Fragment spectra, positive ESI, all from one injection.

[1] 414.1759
(397.1522, 45)  (397.1140, 57)  (379.1403, 95) [C19H23O8+ loss of H2O + NH3]  (379.1024, 100)
(361.1288, 89) [C19H21O7+ loss of 2 H2O + NH3]  (361.0911, 49)  (351.1457, 24)  (351.1084, 45) [C17H19O8+ loss of C2H9NO]
(343.1182, 50) [C19H19O6+ loss of H9NO3]  (333.1340, 60) [C18H21O6+ loss of CH7NO3]  (333.0971, 56) [C17H17O7+ loss of C2H11NO2]  (315.1230, 64) [C18H19O5+ loss of CH9NO4]
(315.0864, 30) [C17H15O6+ loss of C2H13NO3]  (305.1024, 27) [C16H17O6+ loss of C3H11NO3]  (301.1073, 19) [C17H17O5+ loss of C2H11NO4]  (297.1123, 23) [C18H17O4+ loss of CH11NO5]
(287.1281, 32) [C17H19O4+ loss of C2H9NO5]  (287.0917, 29) [C16H15O5+ loss of C3H13NO4]  (273.1124, 23) [C16H17O4+ loss of C3H11NO5]  (271.1332, 22) [C17H19O3+ loss of C2H9NO6]
(269.1175, 27) [C17H17O3+ loss of C2H11NO6]  (259.0971, 23)  (243.1021, 22)  (231.1020, 20) [C14H15O3+ loss of C5H13NO6]
(227.1068, 23) [C15H15O2+ loss of C4H13NO7]  (215.1073, 20) [C14H15O2+ loss of C5H13NO7]  (111.0442, 25) [C6H7O2+]  (99.0442, 21) [C5H7O2+]
C19H28NO9+; most likely C19H24O9 as [M+NH4]+. No structure assigned. Observed at 3.2 min.

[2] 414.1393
(397.1529, 42)  (397.1147, 58)  (379.1402, 100)  (379.1025, 91) [C18H19O9+ loss of H2O + NH3]
(361.1289, 99)  (361.0912, 52) [C18H17O8+ loss of 2 H2O + NH3]  (351.1452, 27)  (351.1082, 47) [C17H19O8+ loss of CH5NO2]
(343.1181, 48)  (333.1339, 66)  (333.0969, 62) [C17H17O7+ loss of CH7NO3]  (315.1228, 65)
(315.0863, 36) [C17H15O6+ loss of CH9NO4]  (305.1020, 29) [C16H17O6+ loss of C2H7NO4]  (297.1126, 27)  (287.1279, 35) [C17H19O4+ loss of CH5NO6]
(287.0916, 33) [C16H15O5+ loss of C2H9NO5]  (273.1126, 28) [C16H17O4+ loss of C2H7NO6]  (271.1308, 21)  (269.1171, 29) [C17H17O3+ loss of CH7NO7]
(259.0968, 27) [C15H15O4+ loss of C3H9NO6]  (243.1021, 23) [C15H15O3+ loss of C3H9NO7]  (231.1019, 21) [C14H15O3+ loss of C4H9NO7]  (227.1070, 29) [C15H15O2+ loss of C3H9NO8]
(215.1072, 25) [C14H15O2+ loss of C4H9NO8]  (169.0499, 23) [C8H9O4+]  (125.0600, 21) [C7H9O2+]  (111.0442, 31) [C6H7O2+]
C18H24NO10+; most likely C18H20O10 as [M+NH4]+. No structure assigned. Observed at 3.2 min.

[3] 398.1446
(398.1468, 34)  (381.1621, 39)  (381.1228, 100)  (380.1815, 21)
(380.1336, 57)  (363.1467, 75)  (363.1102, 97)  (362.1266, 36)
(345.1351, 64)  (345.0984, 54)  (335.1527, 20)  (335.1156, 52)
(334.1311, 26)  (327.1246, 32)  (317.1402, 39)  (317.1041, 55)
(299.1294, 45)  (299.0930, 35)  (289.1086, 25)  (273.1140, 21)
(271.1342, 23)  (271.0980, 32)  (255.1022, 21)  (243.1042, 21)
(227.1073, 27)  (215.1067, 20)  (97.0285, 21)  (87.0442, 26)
Ion formula C18H24NO9+; adduct and structure open. Observed at 3.1 min.

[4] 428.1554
(411.1273, 62)  (410.1456, 18) [C19H24NO9+ loss of H2O]  (393.1566, 33)  (393.1195, 100) [C19H21O9+ loss of H2O + NH3]
(375.1456, 47)  (375.1074, 62) [C19H19O8+ loss of 2 H2O + NH3]  (365.1241, 43) [C18H21O8+ loss of CH5NO2]  (357.1341, 26)
(357.0972, 22) [C19H17O7+ loss of H9NO3]  (347.1503, 24)  (347.1133, 64) [C18H19O7+ loss of CH7NO3]  (329.1393, 31)
(329.1023, 44) [C18H17O6+ loss of CH9NO4]  (319.1187, 17) [C17H19O6+ loss of C2H7NO4]  (311.1285, 19)  (303.1237, 16) [C17H19O5+ loss of C2H7NO5]
(301.1075, 34) [C17H17O5+ loss of C2H9NO5]  (287.0919, 17) [C16H15O5+ loss of C3H11NO5]  (285.1128, 17) [C17H17O4+ loss of C2H9NO6]  (283.0971, 21) [C17H15O4+ loss of C2H11NO6]
(273.1128, 19) [C16H17O4+ loss of C3H9NO6]  (259.0969, 15) [C15H15O4+ loss of C4H11NO6]  (257.1177, 21) [C16H17O3+ loss of C3H9NO7]  (255.1022, 20) [C16H15O3+ loss of C3H11NO7]
(243.1022, 15) [C15H15O3+ loss of C4H11NO7]  (239.1073, 15) [C16H15O2+ loss of C3H11NO8]  (111.0443, 19) [C6H7O2+]  (97.0285, 17) [C5H5O2+]
C19H26NO10+; most likely C19H22O10 as [M+NH4]+. No structure assigned. Observed at 3.2 min.

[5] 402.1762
(385.1513, 32)  (385.1138, 42)  (367.1407, 95)  (367.1032, 100)
(349.1297, 93)  (349.0927, 62)  (339.1450, 23) [C17H23O7+ loss of CH5NO2]  (339.1088, 54) [C16H19O8+ loss of C2H9NO]
(331.1188, 55) [C18H19O6+ loss of H9NO3]  (321.1348, 56)  (321.0981, 74) [C16H17O7+ loss of C2H11NO2]  (303.1240, 58) [C17H19O5+ loss of CH9NO4]
(303.0876, 47) [C16H15O6+ loss of C2H13NO3]  (293.1033, 31)  (289.1084, 25) [C16H17O5+ loss of C2H11NO4]  (285.1133, 32) [C17H17O4+ loss of CH11NO5]
(275.1285, 29) [C16H19O4+ loss of C2H9NO5]  (275.0927, 42) [C15H15O5+ loss of C3H13NO4]  (261.1132, 23) [C15H17O4+ loss of C3H11NO5]  (259.0970, 23) [C15H15O4+ loss of C3H13NO5]
(257.1182, 27) [C16H17O3+ loss of C2H11NO6]  (257.0822, 21)  (247.0966, 25)  (243.1021, 27) [C15H15O3+ loss of C3H13NO6]
(231.1014, 27)  (229.0860, 20)  (217.0865, 22) [C13H13O3+ loss of C5H15NO6]  (215.1069, 25) [C14H15O2+ loss of C4H13NO7]
C18H28NO9+; most likely C18H24O9 as [M+NH4]+. No structure assigned. Observed at 3.2 min.

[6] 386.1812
(369.1562, 28)  (369.1192, 60)  (368.1350, 22)  (351.1451, 55) [C18H23O7+ loss of H2O + NH3]
(351.1080, 100)  (333.1338, 60) [C18H21O6+ loss of 2 H2O + NH3]  (333.0970, 50)  (323.1135, 46) [C16H19O7+ loss of C2H9NO]
(315.1231, 29) [C18H19O5+ loss of H9NO3]  (315.0865, 20)  (305.1387, 31) [C17H21O5+ loss of CH7NO3]  (305.1024, 61) [C16H17O6+ loss of C2H11NO2]
(287.1280, 37) [C17H19O4+ loss of CH9NO4]  (287.0918, 34) [C16H15O5+ loss of C2H13NO3]  (277.1077, 23) [C15H17O5+ loss of C3H11NO3]  (269.1174, 17) [C17H17O3+ loss of CH11NO5]
(261.1129, 18) [C15H17O4+ loss of C3H11NO4]  (259.0969, 35) [C15H15O4+ loss of C3H13NO4]  (245.1177, 17) [C15H17O3+ loss of C3H11NO5]  (245.0813, 17)
(243.1017, 18) [C15H15O3+ loss of C3H13NO5]  (241.0861, 18) [C15H13O3+ loss of C3H15NO5]  (231.1022, 20)  (217.0863, 17)
(215.1071, 20)  (131.0703, 24) [C6H11O3+]  (100.0757, 20)  (87.0442, 17) [C4H7O2+]
Ion formula C18H28NO8+; adduct and structure open. Observed at 3.2 min.

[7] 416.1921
(399.1272, 38)  (381.1567, 28)  (381.1184, 100)  (363.1453, 41) [C19H23O7+ loss of 2 H2O + NH3]
(363.1074, 70)  (353.1237, 37) [C17H21O8+ loss of C2H9NO]  (345.1342, 33) [C19H21O6+ loss of H9NO3]  (345.0966, 31)
(335.1496, 18) [C18H23O6+ loss of CH7NO3]  (335.1130, 66) [C17H19O7+ loss of C2H11NO2]  (321.0976, 19) [C16H17O7+ loss of C3H13NO2]  (317.1388, 30) [C18H21O5+ loss of CH9NO4]
(317.1023, 49) [C17H17O6+ loss of C2H13NO3]  (307.1181, 19) [C16H19O6+ loss of C3H11NO3]  (299.1281, 19) [C18H19O4+ loss of CH11NO5]  (299.0915, 20) [C17H15O5+ loss of C2H15NO4]
(289.1074, 32) [C16H17O5+ loss of C3H13NO4]  (275.0919, 19)  (273.1125, 22) [C16H17O4+ loss of C3H13NO5]  (271.0970, 24) [C16H15O4+ loss of C3H15NO5]
(261.1125, 17)  (257.0817, 16)  (247.0963, 17)  (245.1177, 18)
(243.1019, 18)  (231.1016, 18)  (227.1074, 16) [C15H15O2+ loss of C4H15NO7]  (215.1067, 17) [C14H15O2+]
C19H30NO9+; most likely C19H26O9 as [M+NH4]+. No structure assigned. Observed at 3.2 min.

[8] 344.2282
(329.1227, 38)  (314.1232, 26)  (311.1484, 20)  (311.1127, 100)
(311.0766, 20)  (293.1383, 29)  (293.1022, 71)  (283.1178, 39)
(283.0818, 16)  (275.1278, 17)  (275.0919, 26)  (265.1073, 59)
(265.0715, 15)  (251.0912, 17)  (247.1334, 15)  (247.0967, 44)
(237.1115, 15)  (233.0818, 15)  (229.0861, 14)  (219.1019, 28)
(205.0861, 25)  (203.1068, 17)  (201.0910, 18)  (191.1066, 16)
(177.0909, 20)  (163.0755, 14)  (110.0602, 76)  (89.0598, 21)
Ion formula C14H34NO8+; adduct and structure open. A better scan would help confirm this. Much of the strong signal is not assigned to this ion. Observed at 3.1 min.

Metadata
Source given for the study: environmental samples
MS platform: Q Exactive
Study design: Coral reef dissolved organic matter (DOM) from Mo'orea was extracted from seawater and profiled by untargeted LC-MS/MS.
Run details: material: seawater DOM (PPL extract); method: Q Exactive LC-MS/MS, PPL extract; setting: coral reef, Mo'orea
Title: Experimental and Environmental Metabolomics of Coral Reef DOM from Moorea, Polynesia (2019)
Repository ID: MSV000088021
